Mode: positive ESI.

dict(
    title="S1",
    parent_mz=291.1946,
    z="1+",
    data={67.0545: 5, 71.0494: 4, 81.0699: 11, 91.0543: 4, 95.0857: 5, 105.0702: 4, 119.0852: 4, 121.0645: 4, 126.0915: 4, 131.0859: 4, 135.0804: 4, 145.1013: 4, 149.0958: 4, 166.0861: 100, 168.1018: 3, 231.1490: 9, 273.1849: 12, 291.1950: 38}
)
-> The ion is C18H27O3+. A better scan would help confirm this. Some main peaks are unassigned, so the spectrum may be mixed. RT 3.6 min.

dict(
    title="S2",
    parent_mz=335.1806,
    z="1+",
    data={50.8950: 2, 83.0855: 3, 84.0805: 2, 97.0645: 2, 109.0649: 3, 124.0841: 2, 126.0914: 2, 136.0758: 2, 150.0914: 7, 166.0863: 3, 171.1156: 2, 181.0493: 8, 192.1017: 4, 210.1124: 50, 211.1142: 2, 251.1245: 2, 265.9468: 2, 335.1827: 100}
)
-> Tentative formulas, best first: C14H27N2O7+, score 0.67. Under C14H27N2O7+: fragment formulas: 251.1245 C9H19N2O6+, 210.1124 C11H16NO3+, 192.1017 C11H14NO2+, 181.0493 C9H9O4+, 166.0863 C9H12NO2+, 150.0914 C9H12NO+, 136.0758 C8H10NO+, 126.0914 C7H12NO+, 109.0649 C7H9O+, 97.0645 C6H9O+, 84.0805 C5H10N+, 83.0855 C6H11+. RT 3.5 min.

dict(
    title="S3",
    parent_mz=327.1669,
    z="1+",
    data={58.0416: 1, 121.9080: 1, 137.0598: 2, 148.0731: (30, "C7H11NNaO+ (loss of C10H13NO2)"), 163.0752: (13, "C10H11O2+ (loss of C7H13N2NaO)"), 184.0732: 2, 202.0836: (100, "C10H13NNaO2+ (loss of C7H11NO)"), 203.0875: 3, 283.1774: 2, 327.1709: (12, "C17H24N2NaO3+ precursor")}
)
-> Best ion formula, uncertain: C17H24N2NaO3+. RT 3.7 min.

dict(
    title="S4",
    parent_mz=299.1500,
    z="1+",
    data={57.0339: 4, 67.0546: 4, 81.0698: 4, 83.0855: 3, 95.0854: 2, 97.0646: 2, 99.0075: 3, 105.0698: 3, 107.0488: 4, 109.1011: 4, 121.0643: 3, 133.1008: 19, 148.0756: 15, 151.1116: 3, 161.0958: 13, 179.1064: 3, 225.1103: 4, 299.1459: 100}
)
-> Tentative formulas, best first: C16H19N4O2+, score 0.69. Top candidate: [M+H]+ of C16H18N4O2. Under C16H19N4O2+: assigned ions: 179.1064 C11H15O2+, 161.0958 C11H13O+, 151.1116 C10H15O+, 148.0756 C9H10NO+, 133.1008 C10H13+, 121.0643 C8H9O+, 109.1011 C8H13+, 107.0488 C7H7O+, 105.0698 C8H9+, 97.0646 C6H9O+, 95.0854 C7H11+, 83.0855 C6H11+, 81.0698 C6H9+, 67.0546 C5H7+, 57.0339 C3H5O+. RT 3.5 min.

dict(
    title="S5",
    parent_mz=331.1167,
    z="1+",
    data={113.0259: 7, 119.0482: (7, "C8H7O+"), 131.0490: (12, "C9H7O+"), 179.0710: (8, "C10H11O3+ (loss of C8H8O3)"), 183.0799: (8, "C13H11O+ (loss of C5H8O5)"), 194.0986: 6, 211.0762: (10, "C14H11O2+ (loss of C4H8O4)"), 213.1268: (9, "C15H17O+ (loss of C3H2O5)"), 219.2378: 8, 267.0669: 10, 271.0963: (10, "C16H15O4+ (loss of C2H4O2)"), 299.0894: 12, 331.1172: (100, "C18H19O6+ precursor")}
)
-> Best ion formula, uncertain: C18H19O6+. RT 3.8 min.
Chance of each structure: Roseopurpurin C, COC1(C)C(O)C(=O)C(C)=C2OC(=O)c3c(C)cc(O)c(C)c3OC21 as [M+H-H2O]+, p=0.08 | Simplicildone A, COCc1c(O)cc(C)c2c1Oc1c(C)cc(O)c(C)c1OC2=O as [M+H]+, p=0.04 | COC(=O)C1C(OC)=C(OC)C(=O)C1=C(O)C=Cc1ccccc1 as [M+H]+ (in silico), p=0.03 | none of these, p=0.85

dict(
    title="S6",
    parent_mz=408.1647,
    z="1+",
    data={253.0858: 1, 271.0958: (10, "C16H15O4+ (loss of C4H11NO4)"), 281.0803: (13, "C17H13O4+ (loss of C3H13NO4)"), 283.0962: 2, 285.1121: 1, 298.0827: 2, 313.0687: 1, 313.1062: (63, "C18H17O5+ (loss of C2H9NO3)"), 314.1106: 6, 355.1174: (100, "C20H19O6+ (loss of 2 H2O + NH3)"), 356.1202: 12, 373.1273: (12, "C20H21O7+ (loss of H2O + NH3)")}
)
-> [M+NH4]+ of C20H22O8; best candidate, uncertain: COc1cc(CCC(=O)O)cc(-c2cc(CCC(=O)O)cc(OC)c2O)c1O. Class: Phenylpropanoic acids. RT 3.6 min.
Chance of each structure for C20H22O8 [M+NH4]+: COc1cc(CCC(=O)O)cc(-c2cc(CCC(=O)O)cc(OC)c2O)c1O, p=0.64 | none of these, p=0.36

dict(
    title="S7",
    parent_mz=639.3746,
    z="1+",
    data={55.0547: (5, "C4H7+"), 83.0856: (9, "C6H11+"), 126.0913: (8, "C7H12NO+"), 180.1019: (8, "C10H14NO2+"), 231.1129: (9, "C13H15N2O2+"), 245.1285: 4, 271.1434: 4, 285.1593: (11, "C17H21N2O2+"), 289.1540: (7, "C16H21N2O3+"), 301.1540: (39, "C17H21N2O3+"), 329.1494: (12, "C18H21N2O4+"), 343.1649: (34, "C19H23N2O4+"), 344.1728: (100, "C19H24N2O4+•"), 345.1766: 9, 468.2488: (82, "C26H34N3O5+ (loss of C9H17NO2)"), 469.2537: 12, 593.3329: (38, "C33H45N4O6+ (loss of C2H6O)"), 594.3370: 6}
)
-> Best ion formula, uncertain: C35H51N4O7+. RT 4.0 min.

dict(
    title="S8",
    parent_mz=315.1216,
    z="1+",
    data={81.0702: 2, 107.0490: (67, "C7H7O+"), 121.0644: 4, 123.0440: (24, "C7H7O2+ (loss of C11H12O3)"), 123.0805: 2, 133.0645: (22, "C9H9O+ (loss of C9H10O4)"), 137.0596: (4, "C8H9O2+ (loss of C10H10O3)"), 145.0647: 3, 149.0597: (100, "C9H9O2+ (loss of C9H10O3)"), 150.0633: 4, 161.0595: (14, "C10H9O2+ (loss of C8H10O3)"), 223.0741: 2, 233.0950: 3, 255.1014: 3, 261.0902: 3, 279.1010: (25, "C18H15O3+ (loss of 2 H2O)"), 297.1110: (19, "C18H17O4+ (loss of H2O)"), 315.1230: (17, "C18H19O5+ precursor")}
)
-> C18H19O5+; most likely C18H18O5 as [M+H]+. No structure assigned. Class: Furanoid lignans. RT 3.6 min.
Chance of each structure for C18H18O5 [M+H]+: 4-Hydroxyenterolactone, O=C1OCC(Cc2cccc(O)c2)C1Cc1ccc(O)c(O)c1, p=0.23 | 4'-Hydroxyenterolactone, O=C1OCC(Cc2ccc(O)c(O)c2)C1Cc1cccc(O)c1, p=0.20 | 5-Hydroxyenterolactone, O=C1OCC(Cc2cccc(O)c2)C1Cc1cc(O)cc(O)c1, p=0.06 | 2'-Hydroxyenterolactone, O=C1OCC(Cc2cccc(O)c2O)C1Cc1cccc(O)c1, p=0.05 | none of these, p=0.46

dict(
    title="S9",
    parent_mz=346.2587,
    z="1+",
    data={60.0448: (100, "C2H6NO+"), 71.0858: 2, 99.0805: (5, "C6H11O+"), 109.1009: 2, 139.1121: 2, 142.1226: (6, "C8H16NO+"), 155.1070: 2, 160.1328: (11, "C8H18NO2+ (loss of C10H18O3)"), 173.1172: (7, "C9H17O3+ (loss of C9H19NO2)"), 180.1019: (5, "C10H14NO2+ (loss of C8H22O3)"), 194.0815: 2, 196.1333: 6, 211.1328: 10, 214.1444: 2, 223.1207: 2, 232.1539: 3, 287.1382: 4, 346.2600: (15, "C18H36NO5+ precursor")}
)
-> Best ion formula, uncertain: C18H36NO5+. A better scan would help confirm this. RT 3.7 min.

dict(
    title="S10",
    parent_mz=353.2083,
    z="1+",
    data={53.8980: 4, 84.0811: (6, "C5H10N+"), 87.9920: 5, 126.0913: (8, "C7H12NO+"), 136.0753: (7, "C8H10NO+"), 155.0862: (5, "C12H11+ (loss of C6H18N2O5)"), 164.0704: (100, "C9H10NO2+ (loss of C9H19NO3)"), 182.0813: (66, "C9H12NO3+ (loss of C9H17NO2)")}
)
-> Best ion formula, uncertain: C18H29N2O5+. RT 3.7 min.

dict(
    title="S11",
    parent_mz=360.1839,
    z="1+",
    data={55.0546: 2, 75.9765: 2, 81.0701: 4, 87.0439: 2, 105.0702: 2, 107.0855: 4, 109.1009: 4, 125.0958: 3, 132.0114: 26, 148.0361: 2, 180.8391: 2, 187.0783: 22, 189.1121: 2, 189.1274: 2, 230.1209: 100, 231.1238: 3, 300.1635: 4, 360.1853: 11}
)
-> Tentative formulas, best first: C17H30NO5S+, score 0.61. Top candidate: [M+H]+ of C17H29NO5S. Under C17H30NO5S+: fragments: 230.1209 C11H20NO2S+, 187.0783 C9H15O2S+, 132.0114 C4H6NO2S+. RT 3.8 min.

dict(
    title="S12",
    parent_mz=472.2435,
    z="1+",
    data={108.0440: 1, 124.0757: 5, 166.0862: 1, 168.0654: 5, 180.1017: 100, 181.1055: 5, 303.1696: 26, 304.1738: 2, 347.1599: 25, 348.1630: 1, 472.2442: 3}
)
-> Tentative formulas, best first: C25H34N3O6+, score 0.55. Top candidate: [M+H]+ of C25H33N3O6. Under C25H34N3O6+: assigned ions: 347.1599 C18H23N2O5+, 303.1696 C17H23N2O3+, 180.1017 C10H14NO2+, 168.0654 C8H10NO3+, 124.0757 C7H10NO+. RT 3.7 min.

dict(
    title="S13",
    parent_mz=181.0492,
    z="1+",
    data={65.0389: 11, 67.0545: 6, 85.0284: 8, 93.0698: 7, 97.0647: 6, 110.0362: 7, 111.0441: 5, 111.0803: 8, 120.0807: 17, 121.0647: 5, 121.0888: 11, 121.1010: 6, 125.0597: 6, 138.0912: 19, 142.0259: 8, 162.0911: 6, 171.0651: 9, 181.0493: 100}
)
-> By mass alone: 125.0597 C7H9O2+, 121.0647 C8H9O+, 111.0441 C6H7O2+, 93.0698 C7H9+, 85.0284 C4H5O2+, 67.0545 C5H7+, 65.0389 C5H5+. RT 3.5 min.

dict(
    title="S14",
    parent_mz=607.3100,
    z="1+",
    data={124.0754: (9, "C7H10NO+"), 180.1018: (100, "C10H14NO2+"), 287.1373: 3, 301.1533: 19, 302.1590: 4, 303.1697: (37, "C17H23N2O3+"), 315.1335: (10, "C17H19N2O4+"), 359.1575: 2}
)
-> Best ion formula, uncertain: C33H43N4O7+. RT 3.9 min.

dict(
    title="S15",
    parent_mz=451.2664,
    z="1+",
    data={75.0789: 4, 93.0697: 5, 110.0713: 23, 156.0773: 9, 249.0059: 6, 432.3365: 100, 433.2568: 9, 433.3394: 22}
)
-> By mass alone: 110.0713 C5H8N3+, 93.0697 C7H9+. Possible markers: 110.0713 (histidine immonium). RT 3.7 min.

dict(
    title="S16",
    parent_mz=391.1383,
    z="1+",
    data={54.0390: 2, 84.0808: 3, 126.0911: 3, 202.0836: 11, 253.0860: (9, "C16H13O3+ (loss of C4H10O5)"), 271.0967: (21, "C16H15O4+ (loss of C4H8O4)"), 281.0794: 27, 282.0886: 2, 283.0953: 3, 285.1125: 2, 295.0946: 3, 298.0829: 5, 313.1060: (100, "C18H17O5+ (loss of C2H6O3)"), 314.1102: 9, 355.1172: (99, "C20H19O6+ (loss of 2 H2O)"), 356.1207: 13}
)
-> C20H23O8+; most likely C20H22O8 as [M+H]+. No structure assigned. RT 3.6 min.
Chance of each structure for C20H22O8 [M+H]+: COc1cc(CCC(=O)O)cc(-c2cc(CCC(=O)O)cc(OC)c2O)c1O, p=0.30 | COc1ccc(-c2c(CCC(=O)O)cc(OC)c(OC)c2OC)c(C(=O)O)c1, p=0.04 | none of these, p=0.66

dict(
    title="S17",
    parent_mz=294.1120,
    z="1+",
    data={107.0490: (70, "C7H7O+ (loss of C11H9NO2)"), 107.0857: (6, "C8H11+ (loss of C10H5NO3)"), 108.0806: (40, "C7H10N+ (loss of C11H6O3)"), 125.0956: 6, 126.0915: 6, 130.0648: (28, "C9H8N+ (loss of C9H8O3)"), 137.0962: 6, 146.0602: (22, "C9H8NO+ (loss of C9H8O2)"), 150.0911: 14, 151.1111: 6, 163.1114: 5, 168.1018: 100, 169.1044: 7, 188.0706: (42, "C11H10NO2+ (loss of C7H6O)"), 231.0799: (14, "C17H11O+ (loss of CH5NO2)"), 234.0911: (16, "C16H12NO+ (loss of C2H4O2)"), 249.0908: (20, "C17H13O2+ (loss of CH3NO)"), 277.0851: (41, "C18H13O3+ (loss of NH3)")}
)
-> The ion is C18H16NO3+. RT 3.6 min.

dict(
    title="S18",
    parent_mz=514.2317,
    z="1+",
    data={70.0654: (4, "C4H8N+"), 107.0490: (88, "C7H7O+"), 114.0549: (10, "C5H8NO2+"), 116.0706: (4, "C5H10NO2+"), 130.0650: (100, "C9H8N+"), 144.0803: (8, "C10H10N+"), 147.0439: (18, "C9H7O2+"), 170.0598: (10, "C11H8NO+"), 222.0914: (10, "C15H12NO+"), 224.0656: (4, "C9H10N3O4+"), 236.1071: (61, "C16H14NO+"), 248.1068: (19, "C17H14NO+"), 262.1063: (13, "C14H16NO4+"), 276.1010: (8, "C18H14NO2+"), 285.1226: (45, "C16H17N2O3+"), 328.1321: (15, "C22H18NO2+ (loss of C8H14N2O3)"), 391.1648: (22, "C23H23N2O4+ (loss of C7H9NO)"), 497.2061: (8, "C30H29N2O5+ (loss of NH3)")}
)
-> C30H32N3O5+; most likely C30H31N3O5 as [M+H]+. No structure assigned. RT 3.9 min.

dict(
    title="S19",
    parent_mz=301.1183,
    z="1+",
    data={91.0541: (5, "C7H7+"), 93.0697: (20, "C7H9+"), 121.0647: (40, "C8H9O+ (loss of C8H8N2O3)"), 129.1642: 5, 139.0756: (7, "C8H11O2+ (loss of C8H6N2O2)"), 148.0754: (7, "C9H10NO+ (loss of C7H7NO3)"), 180.1019: (8, "C10H14NO2+ (loss of C6H3NO2)"), 190.0676: 5, 195.0917: (29, "C13H11N2+ (loss of C3H6O4)"), 227.0825: 6, 240.0900: 7, 241.0964: (6, "C14H13N2O2+ (loss of C2H4O2)"), 241.1328: 7, 243.1585: 21, 255.1129: (100, "C15H15N2O2+ (loss of CH2O2)"), 259.1055: 7, 273.1596: 9, 287.1027: (79, "C15H15N2O4+ (loss of CH2)")}
)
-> C16H17N2O4+; most likely C16H16N2O4 as [M+H]+. No structure assigned. RT 3.7 min.
Chance of each structure for C16H16N2O4 [M+H]+: COc1ncccc1C(=O)NC(Cc1ccccc1)C(=O)O, p=0.25 | none of these, p=0.75

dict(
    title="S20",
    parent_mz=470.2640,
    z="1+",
    data={55.0547: (9, "C4H7+"), 83.0856: (19, "C6H11+"), 110.0712: (10, "C5H8N3+"), 126.0913: (16, "C7H12NO+"), 156.0770: (9, "C6H10N3O2+"), 157.0797: 2, 166.0862: (27, "C9H12NO2+"), 178.0866: (8, "C10H12NO2+"), 180.1015: (11, "C10H14NO2+"), 285.1591: (8, "C17H21N2O2+ (loss of C9H15NO3)"), 301.1547: (27, "C17H21N2O3+ (loss of C9H15NO2)"), 303.1700: 3, 327.1711: 2, 344.1709: 2, 345.1443: (10, "C18H21N2O5+ (loss of C8H15N)"), 345.1807: (100, "C19H25N2O4+ (loss of C7H11NO)"), 346.1831: 10, 470.2647: (80, "C26H36N3O5+ precursor")}
)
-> Best ion formula, uncertain: C26H36N3O5+. Possibly formed in the source. RT 3.6 min.

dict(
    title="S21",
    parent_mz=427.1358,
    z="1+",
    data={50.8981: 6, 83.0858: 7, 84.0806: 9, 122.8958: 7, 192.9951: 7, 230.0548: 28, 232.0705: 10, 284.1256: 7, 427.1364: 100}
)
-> By mass alone: 84.0806 C5H10N+, 83.0858 C6H11+. Possible markers: 84.0806 (lysine or pipecolate immonium). RT 3.6 min.

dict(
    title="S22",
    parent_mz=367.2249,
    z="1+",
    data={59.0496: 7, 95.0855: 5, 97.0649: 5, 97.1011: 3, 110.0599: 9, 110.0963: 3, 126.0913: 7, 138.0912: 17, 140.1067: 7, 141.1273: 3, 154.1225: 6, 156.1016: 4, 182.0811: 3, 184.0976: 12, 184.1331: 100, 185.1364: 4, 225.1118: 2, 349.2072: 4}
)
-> By mass alone: 154.1225 C9H16NO+, 140.1067 C8H14NO+, 138.0912 C8H12NO+, 126.0913 C7H12NO+, 110.0599 C6H8NO+, 59.0496 C3H7O+. RT 3.7 min.

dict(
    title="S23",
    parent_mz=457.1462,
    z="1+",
    data={66.0182: 3, 70.9481: 3, 81.0703: 4, 86.0966: 5, 140.0672: 3, 217.0467: (4, "C10H10NaO4+"), 230.0544: (16, "C11H11NaO4+•"), 232.0705: (100, "C11H13NaO4+•"), 233.0770: 12, 249.1464: 3, 320.1571: 3, 331.1664: 5, 357.9540: 3, 457.1471: (48, "C22H26NaO9+ precursor")}
)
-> C22H26NaO9+; most likely C22H26O9 as [M+Na]+. No structure assigned. RT 3.5 min.
Chance of each structure for C22H26O9 [M+Na]+: COc1cc(C(=O)C(CO)Oc2c(OC)cc(C=CCO)cc2OC)cc(OC)c1O (in silico), p=0.12 | COc1cc(C(O)C(CO)Oc2c(OC)cc(C=CCO)cc2OC)cc2c1OCO2 (in silico), p=0.05 | none of these, p=0.83

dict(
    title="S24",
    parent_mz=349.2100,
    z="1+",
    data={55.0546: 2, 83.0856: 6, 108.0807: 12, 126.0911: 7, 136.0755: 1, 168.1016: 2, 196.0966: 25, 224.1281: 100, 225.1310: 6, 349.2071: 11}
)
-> By mass alone: 126.0911 C7H12NO+, 108.0807 C7H10N+, 83.0856 C6H11+. RT 3.7 min.

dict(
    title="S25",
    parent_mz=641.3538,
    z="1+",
    data={51.0457: 4, 86.0967: (6, "C5H12N+"), 107.1395: 5, 108.0806: (25, "C7H10N+"), 126.0918: (18, "C7H12NO+"), 150.0912: (46, "C9H12NO+"), 168.1017: (80, "C9H14NO2+"), 178.0857: (40, "C10H12NO2+"), 196.0962: (26, "C10H14NO3+"), 205.0468: 28, 275.1750: (36, "C16H23N2O2+"), 293.1870: (9, "C16H25N2O3+"), 303.1695: (61, "C17H23N2O3+"), 321.1806: (100, "C17H25N2O4+")}
)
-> Best ion formula, uncertain: C34H49N4O8+. Another ion of the same compound would help confirm this. RT 3.7 min.

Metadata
Organism or sample type: Homo sapiens
MS platform: Q Exactive
Preparation in this study: Stool extracted with ethanol-water (9:1); reverse-phase C18 LC-MS/MS on a Q Exactive, positive electrospray mode, 5 uL injection.
Method: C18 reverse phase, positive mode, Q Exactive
Material: stool
Extract: ethanol-water (9:1)
Time: visit 1
Treatment: sleep restriction/sleep loss
Study: ONR Primary - Stool
